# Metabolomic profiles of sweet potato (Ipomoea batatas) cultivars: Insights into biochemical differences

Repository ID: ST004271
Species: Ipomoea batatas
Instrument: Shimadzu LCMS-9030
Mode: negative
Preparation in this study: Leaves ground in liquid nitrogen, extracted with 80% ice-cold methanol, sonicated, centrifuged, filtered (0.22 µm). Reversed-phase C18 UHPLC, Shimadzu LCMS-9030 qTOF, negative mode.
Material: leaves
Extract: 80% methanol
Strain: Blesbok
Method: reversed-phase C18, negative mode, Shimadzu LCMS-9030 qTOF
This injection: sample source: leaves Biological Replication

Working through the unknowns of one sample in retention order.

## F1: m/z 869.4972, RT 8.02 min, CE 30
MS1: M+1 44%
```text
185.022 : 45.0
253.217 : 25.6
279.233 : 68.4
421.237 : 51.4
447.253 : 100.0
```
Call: Tentative composition C43H79ClO13P-. Another ion of the same compound would help confirm this. (p = 0.72).
Fragment ions: 253.217 C16H29O2-; 279.233 C18H31O2-

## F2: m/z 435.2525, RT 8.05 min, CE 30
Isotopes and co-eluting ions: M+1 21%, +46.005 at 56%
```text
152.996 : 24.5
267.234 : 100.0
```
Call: Probably LPA 18:1, C21H41O7P, as [M-H]-. (p = 0.84).
Fragment ions: 152.996 C3H6O5P-; 267.234 C17H31O2-

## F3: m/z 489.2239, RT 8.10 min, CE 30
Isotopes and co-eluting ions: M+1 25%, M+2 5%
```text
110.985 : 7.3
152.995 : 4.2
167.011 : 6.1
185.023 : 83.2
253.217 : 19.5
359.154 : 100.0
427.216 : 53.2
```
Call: Tentative composition C21H39NaO9P-. Another ion of the same compound would help confirm this. Some main peaks are unassigned, so the spectrum may be mixed.

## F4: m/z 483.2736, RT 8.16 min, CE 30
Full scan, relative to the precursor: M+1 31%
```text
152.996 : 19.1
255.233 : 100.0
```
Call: A weak lead: LPG 16:0, C22H45O9P, [M-H]-. (p = 0.51).
Fragment ions: 152.996 C3H6O5P-; 255.233 C16H31O2-

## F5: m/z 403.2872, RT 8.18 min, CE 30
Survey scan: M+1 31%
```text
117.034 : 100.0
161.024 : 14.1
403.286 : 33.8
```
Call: C25H39O4-; most likely C25H40O4 as [M-H]-. No structure assigned. Class: Benzene and substituted derivatives. (p = 0.98).
Possible structures for C25H40O4 [M-H]- (probability): bis(2-ethylhexyl) 2-phenylpropanedioate, CCCCC(CC)COC(=O)C(C(=O)OCC(CC)CCCC)c1ccccc1, p=16%; hexadecyl 3-(3,4-dihydroxyphenyl)prop-2-enoate, CCCCCCCCCCCCCCCCOC(=O)C=Cc1ccc(O)c(O)c1, p=11%; bis(2-ethylhexyl) cyclohepta-1,3,6-triene-1,2-dicarboxylate, CCCCC(CC)COC(=O)C1=C(C(=O)OCC(CC)CCCC)C=CCC=C1, p=4%; not listed, p=69%
Fragment ions: 117.034 C8H5O-; 161.024 C9H5O3-; 403.286 precursor

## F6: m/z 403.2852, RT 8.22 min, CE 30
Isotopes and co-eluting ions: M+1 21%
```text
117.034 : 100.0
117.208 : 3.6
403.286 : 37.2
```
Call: Tentative composition C25H39O4-. This scan alone may not settle the call. (p = 0.87).
Possible structures for C25H40O4 [M-H]- (probability): hexadecyl 3-(3,4-dihydroxyphenyl)prop-2-enoate, CCCCCCCCCCCCCCCCOC(=O)C=Cc1ccc(O)c(O)c1, p=28%; hexadecyl 3-(3,5-dihydroxyphenyl)prop-2-enoate, CCCCCCCCCCCCCCCCOC(=O)C=Cc1cc(O)cc(O)c1, p=6%; bis(2-ethylhexyl) 2-phenylpropanedioate, CCCCC(CC)COC(=O)C(C(=O)OCC(CC)CCCC)c1ccccc1, p=5%; not listed, p=61%
Fragment ions: 117.034 C8H5O-; 403.286 precursor

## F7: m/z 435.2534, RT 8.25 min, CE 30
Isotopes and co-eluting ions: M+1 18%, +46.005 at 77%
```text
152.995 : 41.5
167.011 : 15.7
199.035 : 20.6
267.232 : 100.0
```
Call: Probably LPA 18:1, C21H41O7P, as [M-H]-. (p = 0.84).
Fragment ions: 152.995 C3H6O5P-; 167.011 C4H8O5P-; 267.232 C17H31O2-

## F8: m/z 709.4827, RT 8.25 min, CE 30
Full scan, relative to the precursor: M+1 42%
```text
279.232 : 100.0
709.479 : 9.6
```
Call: Tentatively CCCCCC=CCC=CCCCCCCCC(=O)OCC(COP(=O)(O)OC)OC(=O)CCCCCCCC=CCC=CCCCCC or a related isomer (C40H71O8P, [M-H]-). Class: Glycerophospholipids. This scan alone may not settle the call. (p = 0.67).
Possible structures for C40H71O8P [M-H]- (probability): CCCCCC=CCC=CCCCCCCCC(=O)OCC(COP(=O)(O)OC)OC(=O)CCCCCCCC=CCC=CCCCCC, p=7%; CCCCC=CCC=CCCCCCCCC(=O)OCC(COP(=O)(O)OCC)OC(=O)CCCCCCCC=CCC=CCCCCC, p=5%; not listed, p=88%
Fragment ions: 279.232 C18H31O2-; 709.479 precursor

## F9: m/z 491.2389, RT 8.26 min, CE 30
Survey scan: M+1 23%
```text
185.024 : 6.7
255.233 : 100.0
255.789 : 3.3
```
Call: Tentative composition C21H41NaO9P-. Another ion of the same compound would help confirm this. (p = 0.84).
Fragment ions: 255.233 C16H31O2-

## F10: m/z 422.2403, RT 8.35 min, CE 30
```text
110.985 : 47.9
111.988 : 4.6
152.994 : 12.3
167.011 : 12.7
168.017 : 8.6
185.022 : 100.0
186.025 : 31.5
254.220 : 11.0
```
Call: C20H38O7P-; most likely C20H39O7P as [M-H]-. No structure assigned. Class: Glycerophospholipids. What was isolated is the M+1 isotope of that ion. (p = 0.84)

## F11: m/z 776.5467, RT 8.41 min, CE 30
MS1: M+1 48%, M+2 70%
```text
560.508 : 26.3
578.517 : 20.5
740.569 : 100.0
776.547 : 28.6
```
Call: Probably HexCer 36:2;O3, C42H79NO9, as [M+Cl]-. (p = 0.84).
Fragment ions: 560.508 C38H69Cl-•; 578.517 C36H68NO4-; 740.569 C42H78NO9- (loss of HCl); 776.547 precursor

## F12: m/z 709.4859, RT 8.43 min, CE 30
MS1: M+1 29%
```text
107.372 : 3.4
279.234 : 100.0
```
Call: The ion is C40H70O8P-. This scan alone may not settle the call.

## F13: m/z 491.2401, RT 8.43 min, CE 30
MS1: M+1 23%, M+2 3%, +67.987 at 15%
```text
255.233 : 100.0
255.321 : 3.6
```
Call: C21H41NaO9P-; most likely C20H41O7P as [M-H+HCOONa]-. No structure assigned. Class: Glycerophospholipids. Another ion of the same compound would help confirm this. (p = 0.90).
Fragment ions: 255.233 C16H31O2-

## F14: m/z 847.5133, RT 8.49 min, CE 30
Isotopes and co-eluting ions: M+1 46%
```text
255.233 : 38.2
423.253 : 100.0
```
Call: Tentative composition C40H81O14P2-. Class: Glycerophospholipids. Another ion of the same compound would help confirm this. (p = 0.89).
Fragment ions: 255.233 C16H31O2-

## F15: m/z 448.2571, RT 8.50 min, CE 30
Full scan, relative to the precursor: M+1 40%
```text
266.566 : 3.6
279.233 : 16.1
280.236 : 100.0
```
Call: Tentative composition C22H40O7P-. What was isolated is the M+1 isotope of that ion.
